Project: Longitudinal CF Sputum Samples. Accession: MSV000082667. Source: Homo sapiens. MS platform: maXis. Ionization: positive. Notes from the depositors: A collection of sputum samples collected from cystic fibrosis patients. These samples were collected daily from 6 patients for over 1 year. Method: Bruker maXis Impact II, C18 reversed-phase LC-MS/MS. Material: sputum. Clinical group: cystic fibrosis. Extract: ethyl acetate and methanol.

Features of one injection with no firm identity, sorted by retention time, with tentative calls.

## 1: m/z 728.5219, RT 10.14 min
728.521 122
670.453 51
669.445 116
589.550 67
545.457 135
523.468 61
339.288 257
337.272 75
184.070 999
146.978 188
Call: Composition C40H75NO8P+; not identified further.

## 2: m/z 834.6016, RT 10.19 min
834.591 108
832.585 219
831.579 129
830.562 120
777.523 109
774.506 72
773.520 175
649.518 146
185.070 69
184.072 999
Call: Probably PC 40:6, C48H84NO8P, as [M+H]+. Confidence 0.75.

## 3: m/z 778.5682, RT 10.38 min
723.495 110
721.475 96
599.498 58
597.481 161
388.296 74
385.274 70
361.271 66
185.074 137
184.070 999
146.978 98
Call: Best ion formula, uncertain: C45H81NO7P+. A better scan would help confirm this.

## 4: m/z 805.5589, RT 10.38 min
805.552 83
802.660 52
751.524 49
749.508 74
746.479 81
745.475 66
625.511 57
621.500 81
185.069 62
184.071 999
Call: Best ion formula, uncertain: C46H79NO8P+. What was isolated is the M+1 isotope of that ion. Confidence 0.72.

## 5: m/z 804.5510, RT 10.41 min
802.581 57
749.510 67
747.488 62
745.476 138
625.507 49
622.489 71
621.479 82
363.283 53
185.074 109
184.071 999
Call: Best ion formula, uncertain: C46H79NO8P+.

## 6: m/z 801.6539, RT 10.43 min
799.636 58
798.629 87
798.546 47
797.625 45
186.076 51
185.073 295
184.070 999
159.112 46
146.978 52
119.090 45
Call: Best ion formula, uncertain: C46H91NO7P+. What was isolated is the M+1 isotope of that ion.

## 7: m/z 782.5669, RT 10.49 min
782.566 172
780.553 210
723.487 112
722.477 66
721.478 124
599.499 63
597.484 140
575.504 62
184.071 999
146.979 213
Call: Best ion formula, uncertain: C42H82NNaO8P+. Confidence 0.86.
Annotated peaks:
723.487 = C39H73NaO8P+ (C3H9N lost)
782.566 = C42H82NNaO8P+ precursor

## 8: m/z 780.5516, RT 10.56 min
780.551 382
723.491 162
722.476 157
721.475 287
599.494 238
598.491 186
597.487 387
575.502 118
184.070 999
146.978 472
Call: Best ion formula, uncertain: C42H80NNaO8P+. Confidence 0.62.
Annotated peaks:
721.475 = C39H71NaO8P+ (C3H9N lost)
722.476 = C38H70NNaO8P+ (C4H10 lost)
723.491 = C39H73NaO8P+ (C3H7N lost)
780.551 = C42H80NNaO8P+ precursor

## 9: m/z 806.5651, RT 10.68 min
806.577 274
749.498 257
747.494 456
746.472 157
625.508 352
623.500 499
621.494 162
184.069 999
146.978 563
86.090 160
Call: Best ion formula, uncertain: C46H81NO8P+.

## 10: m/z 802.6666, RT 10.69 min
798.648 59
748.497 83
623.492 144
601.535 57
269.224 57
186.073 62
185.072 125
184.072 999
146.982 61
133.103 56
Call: Tentatively the lipid PC O-38:1 (C46H92NO7P, [M+H]+). Confidence 0.60.
Annotated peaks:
269.224 = C20H29+

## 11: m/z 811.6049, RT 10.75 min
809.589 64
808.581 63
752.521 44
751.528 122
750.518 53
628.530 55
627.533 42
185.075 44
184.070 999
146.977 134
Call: Best ion formula, uncertain: C46H85NO8P+. What was isolated is the M+1 isotope of that ion.

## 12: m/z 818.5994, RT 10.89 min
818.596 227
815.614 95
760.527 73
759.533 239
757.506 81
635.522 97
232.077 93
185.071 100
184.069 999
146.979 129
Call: Best ion formula, uncertain: C48H85NO7P+.

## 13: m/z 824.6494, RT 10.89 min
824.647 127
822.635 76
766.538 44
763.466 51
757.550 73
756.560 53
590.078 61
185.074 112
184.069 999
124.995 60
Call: Best ion formula, uncertain: C48H91NO7P+. The call may need more than this one scan. Some main peaks are unassigned, so the spectrum may be mixed.

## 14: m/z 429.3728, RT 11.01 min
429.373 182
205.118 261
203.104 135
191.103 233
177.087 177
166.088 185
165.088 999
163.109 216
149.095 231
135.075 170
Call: Composition C29H49O2+; not identified further. Some main peaks are unassigned, so the spectrum may be mixed.

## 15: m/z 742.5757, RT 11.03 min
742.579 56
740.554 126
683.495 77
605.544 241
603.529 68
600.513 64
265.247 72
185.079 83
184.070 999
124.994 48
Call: Best ion formula, uncertain: C42H81NO7P+.

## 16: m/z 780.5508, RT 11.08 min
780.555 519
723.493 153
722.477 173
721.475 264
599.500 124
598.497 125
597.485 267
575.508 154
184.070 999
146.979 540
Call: Best ion formula, uncertain: C42H80NNaO8P+. Class: Glycerophospholipids. Confidence 0.62.
Annotated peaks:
721.475 = C39H71NaO8P+ (C3H9N lost)
722.477 = C38H70NNaO8P+ (C4H10 lost)
723.493 = C39H73NaO8P+ (C3H7N lost)
780.555 = C42H80NNaO8P+ precursor

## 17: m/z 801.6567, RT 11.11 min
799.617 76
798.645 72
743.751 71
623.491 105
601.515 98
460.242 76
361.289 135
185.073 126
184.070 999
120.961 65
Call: Best ion formula, uncertain: C46H91NO7P+. What was isolated is the M+1 isotope of that ion.

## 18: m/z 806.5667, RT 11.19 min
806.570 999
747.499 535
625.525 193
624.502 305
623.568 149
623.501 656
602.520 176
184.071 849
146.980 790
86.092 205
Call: C46H81NO8P+; most likely C46H80NO8P as [M+H]+. No structure assigned. Confidence 0.75.
Annotated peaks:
602.520 = C35H73NO4P+
747.499 = C43H72O8P+ (C3H9N lost)
806.570 = C46H81NO8P+ precursor

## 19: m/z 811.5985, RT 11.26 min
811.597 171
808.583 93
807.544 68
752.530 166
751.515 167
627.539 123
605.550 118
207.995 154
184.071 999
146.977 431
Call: Best ion formula, uncertain: C46H85NO8P+. What was isolated is the M+1 isotope of that ion.

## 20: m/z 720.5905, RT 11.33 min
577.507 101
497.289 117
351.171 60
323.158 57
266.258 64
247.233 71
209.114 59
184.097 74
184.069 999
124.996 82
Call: Composition C40H83NO7P+; not identified further.

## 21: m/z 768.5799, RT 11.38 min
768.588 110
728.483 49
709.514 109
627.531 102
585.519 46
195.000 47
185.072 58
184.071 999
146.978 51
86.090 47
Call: Best ion formula, uncertain: C44H81NO7P+. What was isolated is the M+2 isotope of that ion.

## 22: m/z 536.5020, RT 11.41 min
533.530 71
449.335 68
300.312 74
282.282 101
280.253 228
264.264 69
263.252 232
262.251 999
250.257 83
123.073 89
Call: Probably Cer 34:2;O2, C34H65NO3, as [M+H]+. Confidence 0.80.
Annotated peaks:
262.251 = C18H32N+

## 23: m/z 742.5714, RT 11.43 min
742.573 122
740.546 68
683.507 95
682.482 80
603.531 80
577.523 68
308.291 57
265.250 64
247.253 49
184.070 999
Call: Best ion formula, uncertain: C42H81NO7P+.

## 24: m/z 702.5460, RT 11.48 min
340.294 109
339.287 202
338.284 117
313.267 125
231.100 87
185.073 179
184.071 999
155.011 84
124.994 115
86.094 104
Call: Composition C39H77NO7P+; not identified further. A better scan would help confirm this.

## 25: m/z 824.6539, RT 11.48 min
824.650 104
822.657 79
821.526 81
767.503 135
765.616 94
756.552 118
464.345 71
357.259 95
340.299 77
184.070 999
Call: Best ion formula, uncertain: C48H91NO7P+.

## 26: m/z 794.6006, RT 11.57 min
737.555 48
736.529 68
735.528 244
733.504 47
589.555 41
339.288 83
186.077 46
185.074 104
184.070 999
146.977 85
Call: Composition C46H85NO7P+; not identified further. A better scan would help confirm this.

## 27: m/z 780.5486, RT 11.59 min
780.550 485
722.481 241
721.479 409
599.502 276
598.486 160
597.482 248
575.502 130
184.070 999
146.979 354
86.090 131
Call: Best ion formula, uncertain: C42H80NNaO8P+. Confidence 0.62.
Annotated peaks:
721.479 = C39H71NaO8P+ (C3H9N lost)
780.550 = C42H80NNaO8P+ precursor

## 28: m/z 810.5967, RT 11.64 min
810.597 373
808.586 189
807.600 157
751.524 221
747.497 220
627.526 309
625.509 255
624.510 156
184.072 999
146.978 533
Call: Probably PC 38:4, C46H84NO8P, as [M+H]+. Confidence 0.72.
Annotated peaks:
624.510 = C37H71NO4P+
751.524 = C43H76O8P+ (C3H9N lost)
810.597 = C46H85NO8P+ precursor

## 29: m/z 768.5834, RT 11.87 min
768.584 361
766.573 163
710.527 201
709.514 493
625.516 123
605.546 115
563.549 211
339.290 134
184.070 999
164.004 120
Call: Best ion formula, uncertain: C42H84NNaO7P+. A better scan would help confirm this. Confidence 0.71.
Annotated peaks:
339.290 = C21H39O3+
709.514 = C39H75NaO7P+ (C3H9N lost)
768.584 = C42H84NNaO7P+ precursor

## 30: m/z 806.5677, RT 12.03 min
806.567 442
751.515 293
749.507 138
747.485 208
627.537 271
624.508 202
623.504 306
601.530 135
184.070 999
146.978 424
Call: Best ion formula, uncertain: C46H81NO8P+.
